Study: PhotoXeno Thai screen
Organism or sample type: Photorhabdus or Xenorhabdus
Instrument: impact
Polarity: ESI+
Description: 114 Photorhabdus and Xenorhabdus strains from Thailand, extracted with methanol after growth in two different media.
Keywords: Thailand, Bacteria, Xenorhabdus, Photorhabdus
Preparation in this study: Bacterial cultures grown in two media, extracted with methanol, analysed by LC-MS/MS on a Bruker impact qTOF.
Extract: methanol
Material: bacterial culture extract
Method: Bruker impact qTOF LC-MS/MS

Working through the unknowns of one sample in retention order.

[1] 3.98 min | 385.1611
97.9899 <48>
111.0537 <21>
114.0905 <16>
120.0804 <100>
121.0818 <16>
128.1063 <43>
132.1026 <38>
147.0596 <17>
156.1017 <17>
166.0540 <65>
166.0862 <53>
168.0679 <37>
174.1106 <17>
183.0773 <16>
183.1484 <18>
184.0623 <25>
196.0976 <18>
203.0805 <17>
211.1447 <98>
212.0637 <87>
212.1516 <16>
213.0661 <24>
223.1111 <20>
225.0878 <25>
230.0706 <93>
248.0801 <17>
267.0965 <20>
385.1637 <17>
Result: Mass differences fit C6H10O5 to 223.1111.

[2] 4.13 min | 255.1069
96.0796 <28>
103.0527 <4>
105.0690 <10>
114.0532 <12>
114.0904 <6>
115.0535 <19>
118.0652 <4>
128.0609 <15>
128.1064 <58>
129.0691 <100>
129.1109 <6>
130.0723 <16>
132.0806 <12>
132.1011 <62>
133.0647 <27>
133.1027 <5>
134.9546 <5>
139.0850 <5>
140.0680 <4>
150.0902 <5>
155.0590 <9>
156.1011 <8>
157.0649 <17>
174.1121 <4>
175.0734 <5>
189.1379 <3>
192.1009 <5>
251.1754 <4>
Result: Tentative formulas, best first: C10H15N4O4+ (89% of fragment height).

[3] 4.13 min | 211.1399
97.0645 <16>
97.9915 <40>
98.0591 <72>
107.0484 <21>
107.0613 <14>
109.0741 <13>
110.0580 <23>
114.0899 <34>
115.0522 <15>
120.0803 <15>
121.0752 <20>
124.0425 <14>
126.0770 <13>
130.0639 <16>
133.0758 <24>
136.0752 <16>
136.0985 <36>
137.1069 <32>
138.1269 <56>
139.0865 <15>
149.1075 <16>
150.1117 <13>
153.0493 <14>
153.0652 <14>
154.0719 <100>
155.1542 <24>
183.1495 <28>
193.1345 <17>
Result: By mass alone: 155.1542 C9H19N2+.

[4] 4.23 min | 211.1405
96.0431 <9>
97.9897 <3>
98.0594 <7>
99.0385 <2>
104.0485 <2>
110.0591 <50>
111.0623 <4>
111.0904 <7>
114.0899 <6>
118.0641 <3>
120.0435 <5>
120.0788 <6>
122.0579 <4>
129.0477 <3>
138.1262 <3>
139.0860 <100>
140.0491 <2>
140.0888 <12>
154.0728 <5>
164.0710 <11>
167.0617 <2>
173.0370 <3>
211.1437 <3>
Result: Tentative composition C11H19N2O2+. This scan alone may not settle the call.
Ranked candidates for C11H18N2O2 [M+H]+: Cyclo(proline-leucine), CC(C)CC1NC(=O)C2CCCN2C1=O (13%); other (87%)
Fragment ions: 96.0431: C5H6NO+; 98.0594: C5H8NO+; 110.0591: C6H8NO+; 111.0904: C6H11N2+; 114.0899: C6H12NO+ (loss of C5H7NO); 120.0788: C8H10N+ (loss of C3H9NO2); 139.0860: C7H11N2O+ (loss of C4H8O); 211.1437: C11H19N2O2+ precursor

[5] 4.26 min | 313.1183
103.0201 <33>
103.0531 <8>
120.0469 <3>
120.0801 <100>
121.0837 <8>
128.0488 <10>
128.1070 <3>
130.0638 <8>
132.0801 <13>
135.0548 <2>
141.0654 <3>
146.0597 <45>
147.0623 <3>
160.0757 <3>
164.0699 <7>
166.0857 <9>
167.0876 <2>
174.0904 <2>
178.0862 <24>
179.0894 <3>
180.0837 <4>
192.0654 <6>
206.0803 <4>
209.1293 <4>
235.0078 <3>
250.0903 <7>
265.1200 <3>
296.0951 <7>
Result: Ion C14H21N2O4S+, likely [M+H]+ of C14H20N2O4S; structure open.
Ranked candidates for C14H20N2O4S [M+H]+: CSCC(N)C(O)C(=O)NC(Cc1ccccc1)C(=O)O (in silico) (10%); other (90%)
Fragment ions: 103.0201: C4H7OS+; 103.0531: C8H7+; 120.0801: C8H10N+; 128.0488: C9H6N+; 130.0638: C9H8N+; 132.0801: C9H10N+; 146.0597: C9H8NO+; 164.0699: C9H10NO2+; 166.0857: C9H12NO2+; 178.0862: C10H12NO2+; 192.0654: C10H10NO3+; 206.0803: C11H12NO3+; 250.0903: C13H16NO2S+ (loss of CH5NO2); 296.0951: C14H18NO4S+ (loss of NH3)

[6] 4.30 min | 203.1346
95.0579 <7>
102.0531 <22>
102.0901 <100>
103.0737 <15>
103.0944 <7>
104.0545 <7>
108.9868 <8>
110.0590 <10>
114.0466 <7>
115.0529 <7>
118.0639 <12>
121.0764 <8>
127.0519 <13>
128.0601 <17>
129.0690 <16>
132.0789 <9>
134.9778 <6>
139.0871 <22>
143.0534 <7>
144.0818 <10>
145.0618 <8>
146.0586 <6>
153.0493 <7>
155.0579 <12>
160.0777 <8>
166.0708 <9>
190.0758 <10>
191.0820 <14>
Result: Not annotated.

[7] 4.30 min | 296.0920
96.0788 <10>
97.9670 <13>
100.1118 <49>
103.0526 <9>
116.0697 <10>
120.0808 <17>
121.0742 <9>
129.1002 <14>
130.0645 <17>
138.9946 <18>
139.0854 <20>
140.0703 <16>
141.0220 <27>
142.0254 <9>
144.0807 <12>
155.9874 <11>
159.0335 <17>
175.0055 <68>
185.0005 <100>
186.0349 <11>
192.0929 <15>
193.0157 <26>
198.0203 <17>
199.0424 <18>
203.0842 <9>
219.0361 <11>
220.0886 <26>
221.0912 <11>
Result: Tentative composition C14H18NO4S+. This ion alone may not settle the call.
Fragment ions: 96.0788: C6H10N+; 100.1118: C6H14N+; 103.0526: C8H7+; 116.0697: C5H10NO2+; 120.0808: C8H10N+; 130.0645: C9H8N+; 140.0703: C7H10NO2+; 141.0220: C3H9O4S+; 144.0807: C10H10N+; 175.0055: C6H7O4S+; 186.0349: C11H8NS+; 198.0203: C8H8NO3S+ (loss of C6H10O); 199.0424: C9H11O3S+ (loss of C5H7NO)

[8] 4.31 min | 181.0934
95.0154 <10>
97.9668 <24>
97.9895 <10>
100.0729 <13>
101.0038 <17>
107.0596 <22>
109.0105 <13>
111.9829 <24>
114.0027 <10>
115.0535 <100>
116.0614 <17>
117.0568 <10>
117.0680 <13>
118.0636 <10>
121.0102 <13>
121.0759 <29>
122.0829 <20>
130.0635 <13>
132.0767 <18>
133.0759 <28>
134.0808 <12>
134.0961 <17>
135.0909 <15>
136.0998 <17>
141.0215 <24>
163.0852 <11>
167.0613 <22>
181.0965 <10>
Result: By mass alone: 134.0961 C9H12N+.

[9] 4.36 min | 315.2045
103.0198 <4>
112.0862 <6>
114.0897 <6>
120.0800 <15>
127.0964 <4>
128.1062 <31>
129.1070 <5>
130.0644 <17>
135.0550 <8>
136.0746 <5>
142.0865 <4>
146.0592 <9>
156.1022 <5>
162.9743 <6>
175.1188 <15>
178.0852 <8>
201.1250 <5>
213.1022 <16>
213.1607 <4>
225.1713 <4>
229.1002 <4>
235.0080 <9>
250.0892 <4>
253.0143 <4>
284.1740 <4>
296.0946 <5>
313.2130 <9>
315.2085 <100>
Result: Tentative formulas, best first: C19H27N2O2+ (68% of fragment height).

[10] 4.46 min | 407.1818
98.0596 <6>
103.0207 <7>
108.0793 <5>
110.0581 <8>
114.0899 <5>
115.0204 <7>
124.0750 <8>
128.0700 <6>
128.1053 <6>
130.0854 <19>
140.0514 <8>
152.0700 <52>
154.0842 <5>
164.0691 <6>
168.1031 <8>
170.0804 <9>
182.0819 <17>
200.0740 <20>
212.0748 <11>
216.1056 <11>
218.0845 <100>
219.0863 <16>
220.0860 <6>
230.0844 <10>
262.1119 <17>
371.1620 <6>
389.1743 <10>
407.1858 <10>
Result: Tentative formulas, best first: C20H25F2N4O3+ (100% of fragment height); C17H31N2O7S+ (96% of fragment height). The first would be C20H24F2N4O3 as [M+H]+. Under C20H25F2N4O3+: fragments: 389.1743 C20H23F2N4O2+, 262.1119 C14H14F2N3+, 182.0819 C9H12NO3+, 170.0804 C8H12NO3+, 168.1031 C6H15FNO3+, 130.0854 C6H12NO2+, 128.1053 C7H14NO+, 128.0700 C6H10NO2+, 115.0204 C2H5F2O3+, 114.0899 C6H12NO+, 108.0793 C7H10N+, 98.0596 C5H8NO+.

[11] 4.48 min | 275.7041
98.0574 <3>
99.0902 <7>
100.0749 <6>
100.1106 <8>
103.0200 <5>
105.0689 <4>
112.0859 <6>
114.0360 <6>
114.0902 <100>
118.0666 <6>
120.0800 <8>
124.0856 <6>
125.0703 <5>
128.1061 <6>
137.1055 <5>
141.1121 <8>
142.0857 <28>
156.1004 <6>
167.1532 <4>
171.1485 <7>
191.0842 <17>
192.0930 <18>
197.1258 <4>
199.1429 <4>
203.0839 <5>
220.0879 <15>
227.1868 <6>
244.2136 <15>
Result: Not annotated.

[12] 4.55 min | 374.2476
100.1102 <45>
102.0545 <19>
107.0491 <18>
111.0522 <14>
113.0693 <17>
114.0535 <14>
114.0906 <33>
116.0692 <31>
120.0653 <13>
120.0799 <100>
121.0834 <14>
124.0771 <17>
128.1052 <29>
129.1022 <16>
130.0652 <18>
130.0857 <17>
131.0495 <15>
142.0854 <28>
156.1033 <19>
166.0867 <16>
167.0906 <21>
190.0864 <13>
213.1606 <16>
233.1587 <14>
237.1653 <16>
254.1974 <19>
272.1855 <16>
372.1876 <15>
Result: By mass alone: 116.0692 C5H10NO2+, 102.0545 C4H8NO2+, 100.1102 C6H14N+.

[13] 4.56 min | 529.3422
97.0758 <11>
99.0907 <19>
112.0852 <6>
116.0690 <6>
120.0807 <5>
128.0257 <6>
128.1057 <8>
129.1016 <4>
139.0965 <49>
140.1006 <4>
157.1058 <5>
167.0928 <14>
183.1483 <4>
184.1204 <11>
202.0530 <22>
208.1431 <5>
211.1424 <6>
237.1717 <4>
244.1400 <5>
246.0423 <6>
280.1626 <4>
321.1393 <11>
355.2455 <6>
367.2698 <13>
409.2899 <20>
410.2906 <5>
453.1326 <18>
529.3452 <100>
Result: By mass alone: 116.0690 C5H10NO2+, 99.0907 C5H11N2+.

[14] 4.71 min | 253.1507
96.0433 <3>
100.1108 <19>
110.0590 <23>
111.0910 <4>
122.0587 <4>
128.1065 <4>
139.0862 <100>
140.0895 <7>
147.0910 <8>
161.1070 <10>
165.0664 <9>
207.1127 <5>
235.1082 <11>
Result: By mass alone: 100.1108 C6H14N+. Tentative formulas, best first: C13H21N2O3+ (86% of fragment height).

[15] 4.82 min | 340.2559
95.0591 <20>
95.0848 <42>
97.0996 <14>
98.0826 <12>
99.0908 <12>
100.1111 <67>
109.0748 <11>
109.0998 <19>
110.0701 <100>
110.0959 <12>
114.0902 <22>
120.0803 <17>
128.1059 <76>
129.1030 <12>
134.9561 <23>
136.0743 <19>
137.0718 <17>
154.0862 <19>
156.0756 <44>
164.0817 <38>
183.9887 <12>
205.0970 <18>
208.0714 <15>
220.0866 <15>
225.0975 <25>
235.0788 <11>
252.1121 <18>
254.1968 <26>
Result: By mass alone: 100.1111 C6H14N+, 99.0908 C5H11N2+, 97.0996 C7H13+. Tentative formulas, best first: C18H34N3O3+ (76% of fragment height).

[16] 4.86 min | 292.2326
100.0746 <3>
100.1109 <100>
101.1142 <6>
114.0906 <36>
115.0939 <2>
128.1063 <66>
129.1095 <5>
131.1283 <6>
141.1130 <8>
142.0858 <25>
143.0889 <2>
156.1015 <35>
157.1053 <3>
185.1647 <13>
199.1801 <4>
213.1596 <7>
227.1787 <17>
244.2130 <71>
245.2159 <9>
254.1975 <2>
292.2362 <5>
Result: By mass alone: 131.1283 C5H15N4+, 100.1109 C6H14N+. Tentative formulas, best first: C12H30N5O3+ (78% of fragment height).

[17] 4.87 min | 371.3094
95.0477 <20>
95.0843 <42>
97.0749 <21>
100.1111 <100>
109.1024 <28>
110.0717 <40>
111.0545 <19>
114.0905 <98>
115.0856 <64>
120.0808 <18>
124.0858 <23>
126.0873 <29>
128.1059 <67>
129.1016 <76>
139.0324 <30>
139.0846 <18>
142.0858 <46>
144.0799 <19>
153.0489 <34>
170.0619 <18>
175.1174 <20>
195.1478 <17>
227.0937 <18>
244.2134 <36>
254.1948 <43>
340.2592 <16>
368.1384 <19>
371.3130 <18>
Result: By mass alone: 115.0856 C5H11N2O+, 109.1024 C8H13+, 100.1111 C6H14N+.

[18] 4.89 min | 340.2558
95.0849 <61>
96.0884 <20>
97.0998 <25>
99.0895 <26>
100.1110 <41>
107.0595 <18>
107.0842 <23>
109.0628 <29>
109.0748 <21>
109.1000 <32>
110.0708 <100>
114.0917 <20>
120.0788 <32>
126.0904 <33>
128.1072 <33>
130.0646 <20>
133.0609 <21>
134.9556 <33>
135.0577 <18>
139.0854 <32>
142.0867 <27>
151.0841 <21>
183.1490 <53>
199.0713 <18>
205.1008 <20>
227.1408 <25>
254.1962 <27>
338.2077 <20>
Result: By mass alone: 100.1110 C6H14N+, 99.0895 C5H11N2+, 97.0998 C7H13+. Tentative formulas, best first: C18H34N3O3+ (91% of fragment height).

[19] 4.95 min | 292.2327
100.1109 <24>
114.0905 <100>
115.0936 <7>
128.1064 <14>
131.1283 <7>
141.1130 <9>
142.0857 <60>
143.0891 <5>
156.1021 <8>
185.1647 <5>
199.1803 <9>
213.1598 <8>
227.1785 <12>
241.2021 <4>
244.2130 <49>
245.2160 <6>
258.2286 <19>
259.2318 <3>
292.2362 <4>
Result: By mass alone: 131.1283 C5H15N4+, 100.1109 C6H14N+. Tentative formulas, best first: C12H30N5O3+ (82% of fragment height).
